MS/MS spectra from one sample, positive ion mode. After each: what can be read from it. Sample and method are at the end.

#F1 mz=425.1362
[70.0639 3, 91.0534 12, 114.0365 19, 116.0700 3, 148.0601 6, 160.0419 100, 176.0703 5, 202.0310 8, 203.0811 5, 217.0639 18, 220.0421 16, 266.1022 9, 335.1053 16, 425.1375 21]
Tentatively Furbucillin, CC(C)CC(OC(=O)c1ccco1)C(=O)NC1C(=O)N2C1SC(C)(C)C2C(=O)O or a related isomer (C19H24N2O7S, [M+H]+). This scan alone may not settle the call. Eluted at 6.7 min.
Chance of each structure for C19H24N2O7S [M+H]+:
Furbucillin, CC(C)CC(OC(=O)c1ccco1)C(=O)NC1C(=O)N2C1SC(C)(C)C2C(=O)O (0.64)
other (0.36)

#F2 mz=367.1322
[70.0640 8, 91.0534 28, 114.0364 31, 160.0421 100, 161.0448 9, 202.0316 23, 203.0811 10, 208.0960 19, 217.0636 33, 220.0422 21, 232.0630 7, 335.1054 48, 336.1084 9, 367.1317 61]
Peaks explained: 202.0316 C11H8NOS+, 160.0421 C6H10NO2S+, 114.0364 C5H8NS+, 91.0534 C7H7+. Ion formula probably C17H23N2O5S+. Eluted at 6.4 min.

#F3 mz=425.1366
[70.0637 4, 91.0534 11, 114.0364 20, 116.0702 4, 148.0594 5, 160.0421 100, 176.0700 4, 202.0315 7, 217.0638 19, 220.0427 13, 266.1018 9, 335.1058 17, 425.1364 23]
Tentatively Furbucillin, CC(C)CC(OC(=O)c1ccco1)C(=O)NC1C(=O)N2C1SC(C)(C)C2C(=O)O or a related isomer (C19H24N2O7S, [M+H]+). This scan alone may not settle the call. Eluted at 6.4 min.
Chance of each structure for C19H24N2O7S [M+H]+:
Furbucillin, CC(C)CC(OC(=O)c1ccco1)C(=O)NC1C(=O)N2C1SC(C)(C)C2C(=O)O (0.63)
other (0.37)

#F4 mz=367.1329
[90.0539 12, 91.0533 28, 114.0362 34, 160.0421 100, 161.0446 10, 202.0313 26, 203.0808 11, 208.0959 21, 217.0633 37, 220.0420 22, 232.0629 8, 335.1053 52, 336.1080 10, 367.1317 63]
Assigned ions: 335.1053 C16H19N2O4S+, 160.0421 C6H10NO2S+. Ion formula probably C17H23N2O5S+. Eluted at 6.6 min.

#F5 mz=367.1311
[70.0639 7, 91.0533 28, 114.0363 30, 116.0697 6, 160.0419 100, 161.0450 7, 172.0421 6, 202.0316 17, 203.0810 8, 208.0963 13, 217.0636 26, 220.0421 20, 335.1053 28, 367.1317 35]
Fragments: 160.0419 C6H10NO2S+, 114.0363 C5H8NS+, 91.0533 C7H7+. Tentatively COC(=O)C(NC(=O)Cc1ccccc1)C1NC(C(=O)O)C(C)(C)S1 (C17H22N2O5S, [M+H]+). Likely class: Carboxylic acids and derivatives. Eluted at 6.8 min.
Chance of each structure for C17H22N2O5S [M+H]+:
COC(=O)C(NC(=O)Cc1ccccc1)C1NC(C(=O)O)C(C)(C)S1 (0.70)
other (0.30)

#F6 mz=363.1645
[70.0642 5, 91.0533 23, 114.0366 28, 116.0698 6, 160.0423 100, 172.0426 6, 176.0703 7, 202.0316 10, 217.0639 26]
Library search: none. No formula scored well. Low-mass fragments fit 116.0698 C5H10NO2+, 91.0533 C7H7+, 70.0642 C4H8N+. Possible markers: 91.0533 (benzyl or tropylium). Eluted at 6.4 min.

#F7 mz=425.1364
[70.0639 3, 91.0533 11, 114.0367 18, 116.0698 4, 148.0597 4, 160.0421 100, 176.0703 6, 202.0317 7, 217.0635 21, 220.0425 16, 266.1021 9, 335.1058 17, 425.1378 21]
Tentatively Furbucillin, CC(C)CC(OC(=O)c1ccco1)C(=O)NC1C(=O)N2C1SC(C)(C)C2C(=O)O or a related isomer (C19H24N2O7S, [M+H]+). This scan alone may not settle the call. Eluted at 6.4 min.
Chance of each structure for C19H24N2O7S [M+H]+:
Furbucillin, CC(C)CC(OC(=O)c1ccco1)C(=O)NC1C(=O)N2C1SC(C)(C)C2C(=O)O (0.64)
other (0.36)

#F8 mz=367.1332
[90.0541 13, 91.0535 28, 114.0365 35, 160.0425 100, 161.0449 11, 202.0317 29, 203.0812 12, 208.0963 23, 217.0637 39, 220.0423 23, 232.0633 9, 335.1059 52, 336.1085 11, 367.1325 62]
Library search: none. No formula scored well. Mass differences fit CH4O to 335.1059. Low-mass fragments fit 91.0535 C7H7+, 90.0541 C3H8NO2+. Possible markers: 91.0535 (benzyl or tropylium). Eluted at 6.6 min.

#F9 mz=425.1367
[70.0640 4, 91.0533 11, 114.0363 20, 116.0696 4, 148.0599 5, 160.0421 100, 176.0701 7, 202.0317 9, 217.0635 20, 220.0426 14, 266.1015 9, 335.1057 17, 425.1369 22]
Tentatively Furbucillin, CC(C)CC(OC(=O)c1ccco1)C(=O)NC1C(=O)N2C1SC(C)(C)C2C(=O)O or a related isomer (C19H24N2O7S, [M+H]+). This scan alone may not settle the call. Eluted at 6.4 min.
Chance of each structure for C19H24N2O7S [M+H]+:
Furbucillin, CC(C)CC(OC(=O)c1ccco1)C(=O)NC1C(=O)N2C1SC(C)(C)C2C(=O)O (0.62)
other (0.38)

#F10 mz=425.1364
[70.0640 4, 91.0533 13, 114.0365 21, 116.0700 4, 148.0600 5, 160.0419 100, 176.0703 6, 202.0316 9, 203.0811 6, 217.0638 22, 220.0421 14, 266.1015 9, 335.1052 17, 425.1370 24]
Tentatively Furbucillin, CC(C)CC(OC(=O)c1ccco1)C(=O)NC1C(=O)N2C1SC(C)(C)C2C(=O)O or a related isomer (C19H24N2O7S, [M+H]+). This scan alone may not settle the call. Eluted at 6.6 min.
Chance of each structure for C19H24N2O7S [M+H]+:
Furbucillin, CC(C)CC(OC(=O)c1ccco1)C(=O)NC1C(=O)N2C1SC(C)(C)C2C(=O)O (0.64)
other (0.36)

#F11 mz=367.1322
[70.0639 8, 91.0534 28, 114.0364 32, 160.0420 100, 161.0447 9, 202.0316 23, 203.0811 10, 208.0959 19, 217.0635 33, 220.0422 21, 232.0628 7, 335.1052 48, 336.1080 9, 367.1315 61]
Ion formula probably C17H23N2O5S+. Eluted at 6.4 min.

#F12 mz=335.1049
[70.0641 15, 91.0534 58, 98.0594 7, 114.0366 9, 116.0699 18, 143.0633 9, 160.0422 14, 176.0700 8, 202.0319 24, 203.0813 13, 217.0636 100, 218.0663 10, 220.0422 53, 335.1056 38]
Fragments: 220.0422 C11H10NO2S+, 217.0636 C8H13N2O3S+, 202.0319 C11H8NOS+, 91.0534 C7H7+. [M+H]+ of C16H18N2O4S; probably Penicillin G, CC1(C)SC2C(NC(=O)Cc3ccccc3)C(=O)N2C1C(=O)O or a near isomer. Likely class: Peptidomimetics. Eluted at 6.4 min.
Chance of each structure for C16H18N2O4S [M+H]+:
Penicillin G, CC1(C)SC2C(NC(=O)Cc3ccccc3)C(=O)N2C1C(=O)O (0.89)
other (0.11)

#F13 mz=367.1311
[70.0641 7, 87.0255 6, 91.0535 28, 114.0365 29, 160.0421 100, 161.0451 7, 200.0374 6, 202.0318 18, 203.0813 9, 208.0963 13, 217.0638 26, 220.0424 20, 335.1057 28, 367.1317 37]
Peaks explained: 202.0318 C11H8NOS+, 160.0421 C6H10NO2S+, 114.0365 C5H8NS+, 91.0535 C7H7+. Likely COC(=O)C(NC(=O)Cc1ccccc1)C1NC(C(=O)O)C(C)(C)S1 (C17H22N2O5S, [M+H]+). Likely class: Carboxylic acids and derivatives. Eluted at 6.8 min.
Chance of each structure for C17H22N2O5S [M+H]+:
COC(=O)C(NC(=O)Cc1ccccc1)C1NC(C(=O)O)C(C)(C)S1 (0.70)
other (0.30)

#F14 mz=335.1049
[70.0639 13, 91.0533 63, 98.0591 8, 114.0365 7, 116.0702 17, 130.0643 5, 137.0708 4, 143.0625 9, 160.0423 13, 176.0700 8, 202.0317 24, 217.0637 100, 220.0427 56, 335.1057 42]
Fragments: 217.0637 C8H13N2O3S+, 202.0317 C11H8NOS+, 160.0423 C6H10NO2S+, 116.0702 C5H10NO2+, 91.0533 C7H7+, 70.0639 C4H8N+. [M+H]+ of C16H18N2O4S; probably Penicillin G, CC1(C)SC2C(NC(=O)Cc3ccccc3)C(=O)N2C1C(=O)O or a near isomer. Likely class: Peptidomimetics. Eluted at 6.2 min.
Chance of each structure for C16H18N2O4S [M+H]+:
Penicillin G, CC1(C)SC2C(NC(=O)Cc3ccccc3)C(=O)N2C1C(=O)O (0.89)
other (0.11)

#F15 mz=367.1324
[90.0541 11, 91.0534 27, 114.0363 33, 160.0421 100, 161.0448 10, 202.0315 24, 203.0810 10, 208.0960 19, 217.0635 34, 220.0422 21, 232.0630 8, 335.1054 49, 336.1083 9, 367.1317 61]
Fragment formulas: 220.0422 C11H10NO2S+, 208.0960 C11H14NO3+, 202.0315 C11H8NOS+, 160.0421 C6H10NO2S+, 114.0363 C5H8NS+, 91.0534 C7H7+. Ion formula probably C17H23N2O5S+. Eluted at 6.6 min.

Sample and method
Sample origin: Mus musculus
Mass spectrometer: impact II
Preparation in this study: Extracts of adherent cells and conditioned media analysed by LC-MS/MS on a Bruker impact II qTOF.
Material: cells
Time: 3 h post exposure
Strain: LA-4
Treatment: exposed to B. thailandensis
Dataset: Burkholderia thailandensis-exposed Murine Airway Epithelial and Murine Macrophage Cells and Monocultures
